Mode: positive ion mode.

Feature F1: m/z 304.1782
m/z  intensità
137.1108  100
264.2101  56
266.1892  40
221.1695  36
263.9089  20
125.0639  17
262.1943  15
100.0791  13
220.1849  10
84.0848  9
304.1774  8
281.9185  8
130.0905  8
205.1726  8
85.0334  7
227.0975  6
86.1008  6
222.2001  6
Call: Ion formula probably C14H26NO6+. This scan alone may not settle the call. Some main peaks are unassigned, so the spectrum may be mixed. Observed at 2.5 min.

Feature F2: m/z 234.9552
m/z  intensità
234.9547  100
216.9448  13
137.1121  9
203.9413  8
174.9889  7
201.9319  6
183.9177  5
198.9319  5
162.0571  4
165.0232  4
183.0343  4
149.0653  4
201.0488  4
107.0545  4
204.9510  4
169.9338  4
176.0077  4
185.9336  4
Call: Reads as inorganic or metal-containing ion. This scan alone may not settle the call. Observed at 2.5 min.

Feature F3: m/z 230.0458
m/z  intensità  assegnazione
162.0587  100  C6H12NO2S+ (loss of CHNaO2)
163.0630  33
210.0475  25
144.0482  21  C6H10NOS+ (loss of CH3NaO3)
116.0542  19  C5H10NS+
134.0648  19  C5H12NOS+ (loss of C2HNaO3)
228.0554  13
211.0527  11
221.0355  10
192.0385  10
116.0731  9
135.0652  9
230.0454  9  C7H13NNaO4S+ precursor
145.0519  8
220.0305  8
224.0271  8
70.0718  8
227.0466  7
Call: Ion C7H13NNaO4S+, likely [M+Na]+ of C7H13NO4S; structure open. This ion alone may not settle the call. Observed at 2.6 min.

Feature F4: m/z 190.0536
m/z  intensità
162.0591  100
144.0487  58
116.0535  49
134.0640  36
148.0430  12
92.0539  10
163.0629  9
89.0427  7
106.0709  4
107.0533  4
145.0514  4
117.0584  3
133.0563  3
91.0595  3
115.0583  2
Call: Reads as metal adduct ion. Observed at 2.7 min.

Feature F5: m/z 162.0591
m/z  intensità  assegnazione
116.0536  100  C5H10NS+ (loss of CH2O2)
144.0489  62  C6H10NOS+ (loss of H2O)
162.0592  48  C6H12NO2S+ precursor
89.0431  40  C4H9S+ (loss of C2H3NO2)
134.0639  37  C5H12NOS+ (loss of CO)
107.0532  14  C4H11OS+ (loss of C2HNO)
117.0594  9
133.0564  7
106.0694  5  C4H12NS+ (loss of C2O2)
145.0535  5
105.0490  4
91.0587  4
90.0450  3
79.0599  3
95.0537  2
77.0437  2
135.0682  2
Call: Ion formula probably C6H12NO2S+. This scan alone may not settle the call. Observed at 2.7 min.

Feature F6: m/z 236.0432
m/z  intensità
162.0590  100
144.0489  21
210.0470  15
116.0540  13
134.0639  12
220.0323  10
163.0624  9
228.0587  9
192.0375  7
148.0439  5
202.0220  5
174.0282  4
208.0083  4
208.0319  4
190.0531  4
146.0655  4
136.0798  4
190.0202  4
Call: Candidate ion formulas, none certain: C8H14NO3S2+, score 0.15. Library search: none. Observed at 2.7 min.

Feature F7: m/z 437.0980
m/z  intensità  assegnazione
230.0461  100  C12H8NO4+
162.0591  31
282.0320  18
231.0490  12
264.0215  7
208.0640  5
190.0537  5
163.0622  4
300.0418  3
283.0354  2
411.0793  2
256.0520  2
246.0115  2
Call: Ion formula probably C20H18N2NaO8+. Observed at 2.7 min.

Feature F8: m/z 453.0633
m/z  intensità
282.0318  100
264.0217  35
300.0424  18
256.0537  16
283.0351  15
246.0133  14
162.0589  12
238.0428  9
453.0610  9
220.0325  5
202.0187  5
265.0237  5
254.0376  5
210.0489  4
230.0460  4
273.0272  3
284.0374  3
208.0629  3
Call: Candidate ion formulas, none certain: C18H17N2O10S+, score 0.13. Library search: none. Observed at 2.7 min.

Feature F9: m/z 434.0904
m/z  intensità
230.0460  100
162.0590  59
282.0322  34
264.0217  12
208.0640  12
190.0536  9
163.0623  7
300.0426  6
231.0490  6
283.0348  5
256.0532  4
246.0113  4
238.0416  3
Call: Candidate ion formulas, none certain: C15H20N3O10S+, score 0.11. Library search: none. Observed at 2.7 min.

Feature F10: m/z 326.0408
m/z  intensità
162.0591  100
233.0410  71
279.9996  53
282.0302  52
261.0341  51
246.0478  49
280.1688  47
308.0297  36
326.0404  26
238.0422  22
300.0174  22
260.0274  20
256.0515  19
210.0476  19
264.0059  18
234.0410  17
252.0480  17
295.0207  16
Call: The ion is C11H12N5O3S2+. Observed at 2.8 min.

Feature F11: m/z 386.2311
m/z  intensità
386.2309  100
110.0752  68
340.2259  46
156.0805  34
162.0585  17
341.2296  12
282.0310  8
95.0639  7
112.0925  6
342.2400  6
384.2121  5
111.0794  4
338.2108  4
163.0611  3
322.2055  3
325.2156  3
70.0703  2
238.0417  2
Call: Ion formula probably C18H32N3O6+. This scan alone may not settle the call. Observed at 2.8 min.

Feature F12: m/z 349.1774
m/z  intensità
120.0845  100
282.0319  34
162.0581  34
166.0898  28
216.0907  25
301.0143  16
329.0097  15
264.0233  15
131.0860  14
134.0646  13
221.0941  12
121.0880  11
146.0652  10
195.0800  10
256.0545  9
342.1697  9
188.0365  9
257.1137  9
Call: Ion formula probably C18H25N2O5+. This scan alone may not settle the call. Some main peaks are unassigned, so the spectrum may be mixed. Observed at 2.8 min.

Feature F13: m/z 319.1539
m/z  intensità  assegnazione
277.1328  100  C13H17N4O3+ (loss of CH2N2)
259.1217  36  C13H15N4O2+ (loss of CH4N2O)
302.1272  35  C14H16N5O3+ (loss of NH3)
231.0794  31  C12H11N2O3+ (loss of C2H8N4)
284.1166  15  C14H14N5O2+ (loss of H2O + NH3)
278.1352  12
233.1430  12  C12H17N4O+ (loss of C2H2N2O2)
319.1505  11  C14H19N6O3+ precursor
132.0474  8
150.0594  7
151.1262  6
151.0642  5
257.1071  5  C13H13N4O2+ (loss of CH6N2O)
278.2264  5
230.0951  5  C12H12N3O2+ (loss of C2H7N3O)
140.0860  4
187.0900  4
232.0825  4
Call: Ion formula probably C14H19N6O3+. This scan alone may not settle the call. Observed at 2.9 min.

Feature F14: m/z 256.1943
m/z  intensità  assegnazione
256.1942  100  C14H26NO3+ precursor
238.1837  67  C14H24NO2+ (loss of H2O)
220.1723  40  C14H22NO+ (loss of 2 H2O)
234.9552  8
239.1866  7
132.0485  6
221.1759  5
108.0857  4
105.0612  4
94.0697  3
110.1001  3
212.0597  3
181.0494  3
96.0851  2
203.0524  2
122.1003  2
192.1792  2
119.0902  2
Call: Ion C14H26NO3+, likely [M+H]+ of C14H25NO3; structure open. This scan alone may not settle the call. Observed at 2.9 min.

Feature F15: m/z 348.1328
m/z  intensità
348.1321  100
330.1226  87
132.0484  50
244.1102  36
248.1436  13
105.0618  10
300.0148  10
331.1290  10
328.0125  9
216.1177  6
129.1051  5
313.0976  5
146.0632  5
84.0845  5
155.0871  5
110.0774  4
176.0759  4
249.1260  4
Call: Losses from the precursor: H2O to 330.1226. Formula: undetermined. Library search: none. Observed at 2.9 min.

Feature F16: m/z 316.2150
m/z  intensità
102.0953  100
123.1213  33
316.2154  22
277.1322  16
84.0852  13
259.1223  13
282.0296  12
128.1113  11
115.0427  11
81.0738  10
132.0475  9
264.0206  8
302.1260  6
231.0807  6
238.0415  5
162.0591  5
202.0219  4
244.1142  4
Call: Ion formula probably C16H30NO5+. This scan alone may not settle the call. Some main peaks are unassigned, so the spectrum may be mixed. Observed at 3.0 min.

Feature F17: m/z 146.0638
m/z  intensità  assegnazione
128.0531  100  C6H10NS+ (loss of H2O)
146.0639  47  C6H12NOS+ precursor
129.0517  27
91.0589  12  C4H11S+ (loss of C2HNO)
117.0620  12
118.0686  6  C5H12NS+ (loss of CO)
105.0486  5
119.0522  5  C5H11OS+ (loss of HCN)
95.0528  5
132.0469  5
101.0418  3
130.0688  3
130.0462  3
102.0501  3
75.0280  3
144.0464  2
103.0572  2
Call: Ion formula probably C6H12NOS+. This scan alone may not settle the call. Observed at 3.0 min.

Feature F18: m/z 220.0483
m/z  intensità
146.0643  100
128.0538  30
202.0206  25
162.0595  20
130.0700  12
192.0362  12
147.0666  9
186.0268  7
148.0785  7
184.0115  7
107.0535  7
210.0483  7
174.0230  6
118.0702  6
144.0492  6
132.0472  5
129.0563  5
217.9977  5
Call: Candidate ion formulas, none certain: C8H14NO2S2+, score 0.21. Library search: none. Observed at 3.0 min.

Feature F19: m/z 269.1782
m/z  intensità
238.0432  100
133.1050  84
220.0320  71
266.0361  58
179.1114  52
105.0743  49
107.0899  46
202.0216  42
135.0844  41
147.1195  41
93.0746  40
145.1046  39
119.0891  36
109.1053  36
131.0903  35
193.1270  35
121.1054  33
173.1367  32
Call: Ion formula probably C15H25O4+. This scan alone may not settle the call. Some main peaks are unassigned, so the spectrum may be mixed. Observed at 3.1 min.

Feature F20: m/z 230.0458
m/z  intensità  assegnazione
146.0641  100  C6H12NOS+ (loss of CHNaO3)
220.0321  49
202.0213  28
128.0545  20  C6H10NS+
184.0101  11
222.0475  11
147.0674  9
204.0350  8
132.0489  6  C5H10NOS+ (loss of C2H3NaO3)
186.0276  6
192.0363  6
184.0772  5
129.0558  5
156.0837  4
203.0255  4
174.0257  4
120.0871  4
162.0598  3
Call: Ion formula probably C7H13NNaO4S+. This ion alone may not settle the call. Observed at 3.1 min.

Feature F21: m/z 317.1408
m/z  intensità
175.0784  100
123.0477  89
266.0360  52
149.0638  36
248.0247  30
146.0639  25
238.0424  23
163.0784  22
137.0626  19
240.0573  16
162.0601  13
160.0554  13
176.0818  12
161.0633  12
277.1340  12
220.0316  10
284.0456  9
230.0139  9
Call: The ion is C18H21O5+. This scan alone may not settle the call. Some main peaks are unassigned, so the spectrum may be mixed. Observed at 3.2 min.

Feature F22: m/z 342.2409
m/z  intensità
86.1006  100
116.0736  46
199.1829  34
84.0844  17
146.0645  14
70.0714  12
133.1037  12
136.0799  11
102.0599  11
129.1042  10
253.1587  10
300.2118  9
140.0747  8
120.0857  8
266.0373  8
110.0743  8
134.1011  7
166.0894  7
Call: Ion formula probably C17H32N3O4+. Some main peaks are unassigned, so the spectrum may be mixed. Observed at 3.2 min.

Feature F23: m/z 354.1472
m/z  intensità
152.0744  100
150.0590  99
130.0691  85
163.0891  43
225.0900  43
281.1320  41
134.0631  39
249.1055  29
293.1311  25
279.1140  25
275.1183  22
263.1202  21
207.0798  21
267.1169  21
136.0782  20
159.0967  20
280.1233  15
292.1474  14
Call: Ion C19H20N3O4+, likely [M+H]+ of C19H19N3O4; structure open. Some main peaks are unassigned, so the spectrum may be mixed. Observed at 3.2 min.

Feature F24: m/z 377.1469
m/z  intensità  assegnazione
243.0910  100
377.1472  36  C17H21N4O6+ precursor
172.0894  14
216.0785  13  C11H10N3O2+
244.0937  12
110.0757  7
84.0852  7
152.0759  6
120.0833  6
86.1018  5
137.0646  4
175.0806  4
248.0253  4
173.0919  4
311.1221  4
359.1373  4
159.0907  4
206.1181  4
Call: [M+H]+ of C17H20N4O6, probably Riboflavin, Cc1cc2nc3c(=O)[nH]c(=O)nc-3n(CC(O)C(O)C(O)CO)c2cc1C. Observed at 3.2 min.
Chance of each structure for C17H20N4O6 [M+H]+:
  Riboflavin, Cc1cc2nc3c(=O)[nH]c(=O)nc-3n(CC(O)C(O)C(O)CO)c2cc1C 0.88
  none of these 0.12

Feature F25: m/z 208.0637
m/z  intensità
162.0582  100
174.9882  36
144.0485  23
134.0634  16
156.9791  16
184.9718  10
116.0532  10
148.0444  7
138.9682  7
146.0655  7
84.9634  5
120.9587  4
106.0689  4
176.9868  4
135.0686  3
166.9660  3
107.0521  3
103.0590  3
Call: Reads as calcium adduct ion (CaC7H15NO2Na+). Observed at 3.2 min.

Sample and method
Source: Mus musculus
Mass spectrometer: impact
Infection phase: post
Extract: 50% methanol
Treatment: Trypanosoma cruzi infection (CL+Luc)
Latitude and longitude as deposited: 32.84 N, 117.26 W
Material: feces
Time: day 49 post-infection
Health: Chagas disease (infected)
Method: LC-MS C18 positive ESI, maXis Impact
Accession: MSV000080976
